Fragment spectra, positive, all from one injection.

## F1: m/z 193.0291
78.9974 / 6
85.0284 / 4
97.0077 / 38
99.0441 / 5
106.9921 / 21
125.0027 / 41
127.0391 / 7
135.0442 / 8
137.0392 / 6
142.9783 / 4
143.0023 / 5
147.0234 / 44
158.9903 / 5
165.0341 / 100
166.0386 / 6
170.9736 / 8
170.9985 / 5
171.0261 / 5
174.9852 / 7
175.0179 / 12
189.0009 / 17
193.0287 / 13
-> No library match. Ranked ion formulas (unconfirmed): C8H10NaO2S+ (61% of fragment height). Mass differences fit H2O to 175.0179, CO to 165.0341, CH2O2 to 147.0234. Observed at 0.9 min.

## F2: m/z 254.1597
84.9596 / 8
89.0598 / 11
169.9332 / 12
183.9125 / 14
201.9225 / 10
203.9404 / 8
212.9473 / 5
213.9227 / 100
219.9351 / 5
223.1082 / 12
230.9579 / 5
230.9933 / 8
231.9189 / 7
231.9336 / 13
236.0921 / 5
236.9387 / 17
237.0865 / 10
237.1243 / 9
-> Likely inorganic or metal-containing ion. This scan alone may not settle the call. Estimated probability 0.78. Observed at 0.9 min.

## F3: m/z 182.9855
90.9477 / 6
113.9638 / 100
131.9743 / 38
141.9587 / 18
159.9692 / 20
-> Likely inorganic or metal-containing ion. Estimated probability 0.80. Observed at 0.9 min.

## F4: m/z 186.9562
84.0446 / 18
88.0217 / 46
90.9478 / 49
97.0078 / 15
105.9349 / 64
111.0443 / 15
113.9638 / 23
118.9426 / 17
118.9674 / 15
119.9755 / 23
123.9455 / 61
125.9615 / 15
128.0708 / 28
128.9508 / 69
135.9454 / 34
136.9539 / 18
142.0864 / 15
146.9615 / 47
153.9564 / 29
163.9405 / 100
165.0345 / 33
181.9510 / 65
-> Likely inorganic or metal-containing ion. Estimated probability 0.80. Observed at 0.9 min.

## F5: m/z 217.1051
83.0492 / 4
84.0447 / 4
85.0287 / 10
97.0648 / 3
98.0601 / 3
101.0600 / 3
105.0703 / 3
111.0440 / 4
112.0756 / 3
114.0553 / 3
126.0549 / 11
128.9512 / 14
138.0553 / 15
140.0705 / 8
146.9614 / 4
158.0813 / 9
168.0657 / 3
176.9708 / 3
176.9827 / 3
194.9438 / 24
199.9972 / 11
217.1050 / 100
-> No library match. Formula: undetermined. By mass alone: 105.0703 C8H9+, 84.0447 C4H6NO+. Commonly read as 84.0447 (glutamate or glutamine fragment), though other structures fit. Observed at 1.0 min.

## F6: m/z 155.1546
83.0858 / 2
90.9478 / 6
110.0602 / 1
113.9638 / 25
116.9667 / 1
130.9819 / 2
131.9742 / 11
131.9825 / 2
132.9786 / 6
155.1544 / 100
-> Ion formula C9H19N2+; adduct and structure open. This scan alone may not settle the call. Observed at 1.0 min.

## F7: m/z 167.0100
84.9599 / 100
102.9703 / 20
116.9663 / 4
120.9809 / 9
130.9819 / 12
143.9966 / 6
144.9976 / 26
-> Likely inorganic or metal-containing ion. Estimated probability 0.80. Observed at 1.0 min.

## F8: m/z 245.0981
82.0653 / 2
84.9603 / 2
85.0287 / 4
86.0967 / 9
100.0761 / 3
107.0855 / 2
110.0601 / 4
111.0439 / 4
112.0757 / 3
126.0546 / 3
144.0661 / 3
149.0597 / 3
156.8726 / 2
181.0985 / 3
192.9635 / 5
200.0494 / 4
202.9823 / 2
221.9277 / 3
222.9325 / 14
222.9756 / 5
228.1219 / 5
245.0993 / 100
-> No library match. Formula: undetermined. By mass alone: 107.0855 C8H11+. Observed at 1.0 min.

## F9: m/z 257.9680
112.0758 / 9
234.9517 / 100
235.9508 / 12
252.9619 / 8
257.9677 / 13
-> Likely inorganic or metal-containing ion. Estimated probability 0.80. Observed at 1.0 min.

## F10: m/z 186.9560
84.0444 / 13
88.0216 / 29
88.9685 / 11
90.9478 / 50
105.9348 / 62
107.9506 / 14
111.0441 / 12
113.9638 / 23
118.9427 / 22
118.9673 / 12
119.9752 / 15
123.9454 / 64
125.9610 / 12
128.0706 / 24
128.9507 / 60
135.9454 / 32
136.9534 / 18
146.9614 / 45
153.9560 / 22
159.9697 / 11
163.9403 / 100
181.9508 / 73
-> Likely inorganic or metal-containing ion. Estimated probability 0.80. Observed at 1.0 min.

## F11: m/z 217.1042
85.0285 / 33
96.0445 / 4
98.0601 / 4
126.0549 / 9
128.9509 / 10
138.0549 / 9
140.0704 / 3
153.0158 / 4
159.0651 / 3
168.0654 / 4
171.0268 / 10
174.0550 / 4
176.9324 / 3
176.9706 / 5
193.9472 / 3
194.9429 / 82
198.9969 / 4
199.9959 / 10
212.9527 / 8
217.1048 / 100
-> Likely inorganic or metal-containing ion. This scan alone may not settle the call. Estimated probability 0.77. Observed at 1.0 min.

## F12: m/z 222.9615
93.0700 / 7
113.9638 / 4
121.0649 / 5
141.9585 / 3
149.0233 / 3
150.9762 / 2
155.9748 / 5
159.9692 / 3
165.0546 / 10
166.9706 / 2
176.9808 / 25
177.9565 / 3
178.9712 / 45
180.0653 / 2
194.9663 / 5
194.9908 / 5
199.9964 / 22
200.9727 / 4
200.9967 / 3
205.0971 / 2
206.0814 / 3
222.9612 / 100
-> Likely inorganic or metal-containing ion. Estimated probability 0.80. Observed at 1.1 min.

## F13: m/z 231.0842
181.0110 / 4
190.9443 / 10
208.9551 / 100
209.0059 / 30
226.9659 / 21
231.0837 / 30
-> Likely calcium adduct ion: CaC8H19N2OS+. Estimated probability 0.51. Observed at 1.1 min.

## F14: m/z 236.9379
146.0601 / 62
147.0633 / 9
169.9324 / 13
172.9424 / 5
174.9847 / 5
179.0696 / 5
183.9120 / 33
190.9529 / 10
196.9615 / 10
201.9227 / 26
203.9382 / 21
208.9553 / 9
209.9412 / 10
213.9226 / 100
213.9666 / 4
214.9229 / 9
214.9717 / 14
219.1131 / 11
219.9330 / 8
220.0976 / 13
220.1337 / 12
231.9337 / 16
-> Likely inorganic or metal-containing ion. Estimated probability 0.80. Observed at 1.1 min.

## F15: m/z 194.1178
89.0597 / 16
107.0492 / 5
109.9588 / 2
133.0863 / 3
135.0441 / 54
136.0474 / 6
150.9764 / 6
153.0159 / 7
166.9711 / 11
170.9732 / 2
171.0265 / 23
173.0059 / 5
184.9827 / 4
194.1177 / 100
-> Ion formula C11H16NO2+; adduct and structure open. This scan alone may not settle the call. Estimated probability 0.97. Observed at 1.1 min.
Assigned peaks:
  194.1177 = C11H16NO2+ precursor
  135.0441 = C8H7O2+ (loss of C3H9N)
  107.0492 = C7H7O+ (loss of C4H9NO)

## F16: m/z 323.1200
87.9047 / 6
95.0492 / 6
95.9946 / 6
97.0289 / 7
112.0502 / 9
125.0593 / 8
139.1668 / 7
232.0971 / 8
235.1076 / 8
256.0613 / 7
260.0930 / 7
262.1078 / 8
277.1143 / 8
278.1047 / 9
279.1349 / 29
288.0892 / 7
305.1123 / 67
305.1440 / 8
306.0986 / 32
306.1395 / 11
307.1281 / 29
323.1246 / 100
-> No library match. Formula: undetermined. Mass differences fit CH2O2 to 277.1143. By mass alone: 97.0289 C5H5O2+. Observed at 1.1 min.

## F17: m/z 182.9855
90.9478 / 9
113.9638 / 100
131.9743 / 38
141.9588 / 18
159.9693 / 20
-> Likely inorganic or metal-containing ion. Estimated probability 0.80. Observed at 1.1 min.

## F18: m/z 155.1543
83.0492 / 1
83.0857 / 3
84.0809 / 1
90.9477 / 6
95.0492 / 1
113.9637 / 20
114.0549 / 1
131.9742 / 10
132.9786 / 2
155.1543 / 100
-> Ion formula C9H19N2+; adduct and structure open. This scan alone may not settle the call. Observed at 1.1 min.

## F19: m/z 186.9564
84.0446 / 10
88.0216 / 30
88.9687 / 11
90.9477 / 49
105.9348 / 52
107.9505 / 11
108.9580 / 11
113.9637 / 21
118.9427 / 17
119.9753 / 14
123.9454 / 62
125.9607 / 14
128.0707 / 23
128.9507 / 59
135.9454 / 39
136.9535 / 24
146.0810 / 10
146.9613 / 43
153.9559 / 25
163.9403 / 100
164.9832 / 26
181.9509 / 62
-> Likely inorganic or metal-containing ion. Estimated probability 0.80. Observed at 1.1 min.

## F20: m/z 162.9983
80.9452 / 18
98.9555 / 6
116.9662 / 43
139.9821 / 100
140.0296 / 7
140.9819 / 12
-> Likely inorganic or metal-containing ion. Estimated probability 0.80. Observed at 1.1 min.

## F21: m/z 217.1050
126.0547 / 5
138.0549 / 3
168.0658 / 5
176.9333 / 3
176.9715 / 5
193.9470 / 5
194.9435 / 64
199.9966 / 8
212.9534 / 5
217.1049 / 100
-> Likely inorganic or metal-containing ion. This scan alone may not settle the call. Estimated probability 0.78. Observed at 1.1 min.

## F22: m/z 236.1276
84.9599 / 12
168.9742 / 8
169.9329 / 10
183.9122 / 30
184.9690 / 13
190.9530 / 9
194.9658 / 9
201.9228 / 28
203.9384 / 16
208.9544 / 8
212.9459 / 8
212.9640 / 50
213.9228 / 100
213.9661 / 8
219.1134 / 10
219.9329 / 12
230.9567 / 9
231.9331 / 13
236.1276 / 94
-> Ion formula probably C13H18NO3+. This scan alone may not settle the call. Much of the strong signal is not assigned to this ion. Observed at 1.1 min.

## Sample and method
Source given for the study: environmental samples
Acquired on: Q Exactive
Preparation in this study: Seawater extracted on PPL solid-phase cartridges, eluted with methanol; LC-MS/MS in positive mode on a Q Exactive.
Extract: PPL solid-phase extraction
Material: seawater dissolved organic matter
Method: positive mode
Title: Marine DOM Hawaii K-Bay Survey
Tags: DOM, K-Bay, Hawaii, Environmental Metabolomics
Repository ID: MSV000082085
